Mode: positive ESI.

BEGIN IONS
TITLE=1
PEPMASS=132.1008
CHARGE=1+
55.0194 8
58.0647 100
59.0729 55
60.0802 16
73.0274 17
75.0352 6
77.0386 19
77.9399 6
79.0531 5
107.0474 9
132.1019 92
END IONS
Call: Likely formula C6H13NO2 ([M+H]+, ion C6H14NO2+). Estimated probability 0.90. It comes off at 3 s.
Chance of each structure for C6H13NO2 [M+H]+: Beta-alanine betaine, C[N+](C)(C)CCC(=O)[O-], p=55%; other, p=45%
Peak assignments: 132.1019 C6H14NO2+ (precursor); 79.0531 C6H7+ (2 H2O + NH3 lost); 73.0274 C3H5O2+ (C3H9N lost); 60.0802 C3H10N+ (C3H4O2 lost); 58.0647 C3H8N+ (C3H6O2 lost)

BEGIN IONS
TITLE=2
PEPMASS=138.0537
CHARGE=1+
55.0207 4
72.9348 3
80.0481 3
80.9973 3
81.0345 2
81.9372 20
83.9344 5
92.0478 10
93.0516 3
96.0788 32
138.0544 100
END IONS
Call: Composition C7H8NO2+; not identified further. This scan alone may not settle the call. It comes off at 10 s.

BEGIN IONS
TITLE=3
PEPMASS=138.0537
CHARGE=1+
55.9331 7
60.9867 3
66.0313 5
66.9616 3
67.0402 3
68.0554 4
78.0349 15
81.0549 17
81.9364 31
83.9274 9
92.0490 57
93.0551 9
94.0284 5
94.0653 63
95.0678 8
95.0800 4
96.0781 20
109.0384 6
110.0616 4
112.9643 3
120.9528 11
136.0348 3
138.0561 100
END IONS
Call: Precursor loses CO2 to 94.0653, CH2O2 to 92.0490. Fragments with one fitting formula: 94.0653 C6H8N+. It comes off at 12 s.

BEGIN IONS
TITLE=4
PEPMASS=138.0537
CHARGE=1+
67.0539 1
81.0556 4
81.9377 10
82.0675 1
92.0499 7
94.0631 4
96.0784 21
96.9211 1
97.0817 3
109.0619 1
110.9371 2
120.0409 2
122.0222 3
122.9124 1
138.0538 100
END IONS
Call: Composition C7H8NO2+; not identified further. This scan alone may not settle the call. It comes off at 14 s.

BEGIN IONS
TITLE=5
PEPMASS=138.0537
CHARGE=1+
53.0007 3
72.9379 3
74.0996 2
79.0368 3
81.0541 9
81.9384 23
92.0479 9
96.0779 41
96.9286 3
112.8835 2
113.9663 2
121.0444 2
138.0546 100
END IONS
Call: Composition C7H8NO2+; not identified further. This scan alone may not settle the call. It comes off at 16 s.

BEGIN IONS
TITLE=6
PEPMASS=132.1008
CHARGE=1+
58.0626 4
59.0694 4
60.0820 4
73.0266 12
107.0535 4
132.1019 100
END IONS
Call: Likely Beta-alanine betaine, C[N+](C)(C)CCC(=O)[O-] or a close isomer (C6H13NO2, [M+H]+). This scan alone may not settle the call. Estimated probability 0.72. It comes off at 19 s.
Chance of each structure for C6H13NO2 [M+H]+: Beta-alanine betaine, C[N+](C)(C)CCC(=O)[O-], p=72%; other, p=28%
Peak assignments: 132.1019 C6H14NO2+ (precursor); 73.0266 C3H5O2+ (C3H9N lost); 60.0820 C3H10N+ protonated trimethylamine

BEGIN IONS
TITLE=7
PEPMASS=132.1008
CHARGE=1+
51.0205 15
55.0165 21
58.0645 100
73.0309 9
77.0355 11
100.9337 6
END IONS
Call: Likely formula C6H13NO2 ([M+H]+, ion C6H14NO2+). Estimated probability 0.71. It comes off at 19 s.
Chance of each structure: Alanine betaine, CC(C(=O)[O-])[N+](C)(C)C as [M+H]+, p=28%; (2-methoxy-2-oxoethyl)-trimethylazanium, COC(=O)C[N+](C)(C)C as [M]+, p=7%; Beta-alanine betaine, C[N+](C)(C)CCC(=O)[O-] as [M+H]+, p=4%; (3-hydroxy-2-oxopropyl)-trimethylazanium, C[N+](C)(C)CC(=O)CO as [M]+, p=4%; other, p=57%
Peak assignments: 58.0645 C3H8N+ (C3H6O2 lost); 55.0165 C3H3O+ (C3H11NO lost)

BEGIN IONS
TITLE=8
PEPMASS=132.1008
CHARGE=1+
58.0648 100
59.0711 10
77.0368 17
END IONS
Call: Composition C6H14NO2+; not identified further. This scan alone may not settle the call. Estimated probability 0.98. It comes off at 30 s.
Chance of each structure: Alanine betaine, CC(C(=O)[O-])[N+](C)(C)C as [M+H]+, p=26%; (2-methoxy-2-oxoethyl)-trimethylazanium, COC(=O)C[N+](C)(C)C as [M]+, p=5%; Beta-alanine betaine, C[N+](C)(C)CCC(=O)[O-] as [M+H]+, p=4%; (3-hydroxy-2-oxopropyl)-trimethylazanium, C[N+](C)(C)CC(=O)CO as [M]+, p=3%; other, p=62%
Peak assignments: 58.0648 C3H8N+ (C3H6O2 lost)

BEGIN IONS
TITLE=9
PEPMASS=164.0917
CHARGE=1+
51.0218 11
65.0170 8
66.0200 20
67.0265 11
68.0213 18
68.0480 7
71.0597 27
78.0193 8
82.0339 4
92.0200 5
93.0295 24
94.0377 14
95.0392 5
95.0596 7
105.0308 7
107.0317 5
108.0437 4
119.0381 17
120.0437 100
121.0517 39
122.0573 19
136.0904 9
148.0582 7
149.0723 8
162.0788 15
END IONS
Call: [M+H]+ of C7H9N5, probably 6-dimethylaminopurine, CN(C)c1ncnc2nc[nH]c12. This scan alone may not settle the call. Estimated probability 0.88. It comes off at 32 s.
Chance of each structure for C7H9N5 [M+H]+: 6-dimethylaminopurine, CN(C)c1ncnc2nc[nH]c12, p=88%; other, p=12%
Peak assignments: 121.0517 C5H5N4+ (C2H5N lost); 95.0596 C5H7N2+ (C2H3N3 lost); 71.0597 C3H7N2+ (C4H3N3 lost); 68.0480 C4H6N+ (C3H4N4 lost); 51.0218 C4H3+

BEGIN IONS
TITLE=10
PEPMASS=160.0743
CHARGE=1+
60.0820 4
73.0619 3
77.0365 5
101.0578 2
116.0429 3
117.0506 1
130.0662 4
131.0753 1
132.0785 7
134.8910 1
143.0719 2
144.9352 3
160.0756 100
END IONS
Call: Composition C10H10NO+; not identified further. This scan alone may not settle the call. It comes off at 32 s.

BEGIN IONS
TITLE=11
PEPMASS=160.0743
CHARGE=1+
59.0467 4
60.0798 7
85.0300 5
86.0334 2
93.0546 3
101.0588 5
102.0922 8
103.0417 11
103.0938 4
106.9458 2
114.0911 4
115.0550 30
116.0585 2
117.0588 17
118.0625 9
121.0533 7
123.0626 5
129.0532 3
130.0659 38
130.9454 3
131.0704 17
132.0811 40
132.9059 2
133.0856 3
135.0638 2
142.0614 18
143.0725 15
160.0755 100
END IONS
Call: Likely formula C10H9NO ([M+H]+, ion C10H10NO+). This scan alone may not settle the call. Estimated probability 0.81. It comes off at 32 s.
Peak assignments: 160.0755 C10H10NO+ (precursor); 132.0811 C9H10N+ (CO lost); 130.0659 C9H8N+ (CH2O lost); 115.0550 C9H7+ (CH3NO lost)

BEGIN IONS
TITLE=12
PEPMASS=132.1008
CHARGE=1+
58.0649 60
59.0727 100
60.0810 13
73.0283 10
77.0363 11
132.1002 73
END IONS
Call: Likely formula C6H13NO2 ([M+H]+, ion C6H14NO2+). Estimated probability 0.89. It comes off at 33 s.
Chance of each structure for C6H13NO2 [M+H]+: Beta-alanine betaine, C[N+](C)(C)CCC(=O)[O-], p=55%; other, p=45%
Peak assignments: 132.1002 C6H14NO2+ (precursor); 73.0283 C3H5O2+ (C3H9N lost); 60.0810 C3H10N+ (C3H4O2 lost); 58.0649 C3H8N+ (C3H6O2 lost)

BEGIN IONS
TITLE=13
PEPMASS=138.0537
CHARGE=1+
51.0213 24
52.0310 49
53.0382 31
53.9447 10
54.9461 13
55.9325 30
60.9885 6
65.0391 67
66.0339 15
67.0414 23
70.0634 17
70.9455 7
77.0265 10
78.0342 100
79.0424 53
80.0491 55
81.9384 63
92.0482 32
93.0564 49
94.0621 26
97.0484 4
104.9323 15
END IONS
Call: Composition C7H8NO2+; not identified further. This scan alone may not settle the call. Estimated probability 0.98. It comes off at 34 s.
Peak assignments: 92.0482 C6H6N+ (CH2O2 lost); 80.0491 C5H6N+ (C2H2O2 lost); 78.0342 C5H4N+ (C2H4O2 lost); 66.0339 C4H4N+ (C3H4O2 lost); 65.0391 C5H5+ (C2H3NO2 lost); 53.0382 C4H5+ (C3H3NO2 lost); 51.0213 C4H3+ (C3H5NO2 lost)

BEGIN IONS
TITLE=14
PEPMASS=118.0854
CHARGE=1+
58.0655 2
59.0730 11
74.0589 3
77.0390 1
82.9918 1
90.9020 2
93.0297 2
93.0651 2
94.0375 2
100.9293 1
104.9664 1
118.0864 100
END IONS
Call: Tentative composition C5H12NO2+. Estimated probability 0.55. It comes off at 38 s.
Peak assignments: 118.0864 C5H12NO2+ (precursor); 74.0589 C3H8NO+ (C2H4O lost); 58.0655 C3H8N+ (C2H4O2 lost)

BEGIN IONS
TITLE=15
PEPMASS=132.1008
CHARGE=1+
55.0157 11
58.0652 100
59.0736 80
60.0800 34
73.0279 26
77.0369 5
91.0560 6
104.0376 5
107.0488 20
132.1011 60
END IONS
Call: Likely formula C6H13NO2 ([M+H]+, ion C6H14NO2+). Estimated probability 0.90. It comes off at 39 s.
Chance of each structure for C6H13NO2 [M+H]+: Beta-alanine betaine, C[N+](C)(C)CCC(=O)[O-], p=56%; other, p=44%
Peak assignments: 132.1011 C6H14NO2+ (precursor); 73.0279 C3H5O2+ (C3H9N lost); 60.0800 C3H10N+ (C3H4O2 lost); 58.0652 C3H8N+ (C3H6O2 lost)

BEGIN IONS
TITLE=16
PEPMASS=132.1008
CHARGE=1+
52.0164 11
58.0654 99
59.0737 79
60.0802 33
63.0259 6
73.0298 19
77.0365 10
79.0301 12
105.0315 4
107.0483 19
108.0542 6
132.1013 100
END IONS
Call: Likely formula C6H13NO2 ([M+H]+, ion C6H14NO2+). Estimated probability 0.89. It comes off at 43 s.
Chance of each structure for C6H13NO2 [M+H]+: Beta-alanine betaine, C[N+](C)(C)CCC(=O)[O-], p=55%; other, p=45%
Peak assignments: 132.1013 C6H14NO2+ (precursor); 60.0802 C3H10N+ (C3H4O2 lost); 58.0654 C3H8N+ (C3H6O2 lost); 52.0164 C3H2N+ (C3H12O2 lost)

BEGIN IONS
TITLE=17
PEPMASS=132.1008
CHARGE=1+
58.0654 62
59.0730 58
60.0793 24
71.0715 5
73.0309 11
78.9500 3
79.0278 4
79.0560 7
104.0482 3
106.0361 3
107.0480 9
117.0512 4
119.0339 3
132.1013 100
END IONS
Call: Composition C6H14NO2+; not identified further. This scan alone may not settle the call. Estimated probability 0.97. It comes off at 46 s.
Chance of each structure: (2-hydroxy-3-oxopropyl)-trimethylazanium, C[N+](C)(C)CC(O)C=O as [M]+, p=16%; Beta-alanine betaine, C[N+](C)(C)CCC(=O)[O-] as [M+H]+, p=7%; other, p=77%
Peak assignments: 132.1013 C6H14NO2+ (precursor); 60.0793 C3H10N+ (C3H4O2 lost); 58.0654 C3H8N+ (C3H6O2 lost)

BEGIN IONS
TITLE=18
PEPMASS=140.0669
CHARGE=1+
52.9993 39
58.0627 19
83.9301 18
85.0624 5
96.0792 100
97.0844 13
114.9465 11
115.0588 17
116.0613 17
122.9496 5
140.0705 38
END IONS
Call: Tentative composition C5H11NNaO2+. This scan alone may not settle the call. Estimated probability 0.85. It comes off at 50 s.
Peak assignments: 96.0792 C4H11NNa+ (CO2 lost); 52.9993 CH2NaO+ (C4H9NO lost)

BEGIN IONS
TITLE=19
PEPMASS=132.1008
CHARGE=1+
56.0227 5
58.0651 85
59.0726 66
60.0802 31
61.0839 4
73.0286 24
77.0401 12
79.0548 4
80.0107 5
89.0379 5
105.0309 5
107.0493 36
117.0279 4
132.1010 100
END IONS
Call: Likely formula C6H13NO2 ([M+H]+, ion C6H14NO2+). Estimated probability 0.89. It comes off at 53 s.
Chance of each structure for C6H13NO2 [M+H]+: Beta-alanine betaine, C[N+](C)(C)CCC(=O)[O-], p=55%; other, p=45%
Peak assignments: 132.1010 C6H14NO2+ (precursor); 79.0548 C6H7+ (2 H2O + NH3 lost); 73.0286 C3H5O2+ (C3H9N lost); 60.0802 C3H10N+ (C3H4O2 lost); 58.0651 C3H8N+ (C3H6O2 lost)

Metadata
Species: Antarctic bacteria
Acquired on: Agilent QTOF
Treatment: sodium nitroprusside (SNP)
Medium: SCA
Study: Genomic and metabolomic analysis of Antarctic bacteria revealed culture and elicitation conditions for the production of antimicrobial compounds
Keywords: Metabolome, Antarctic, Bacteria
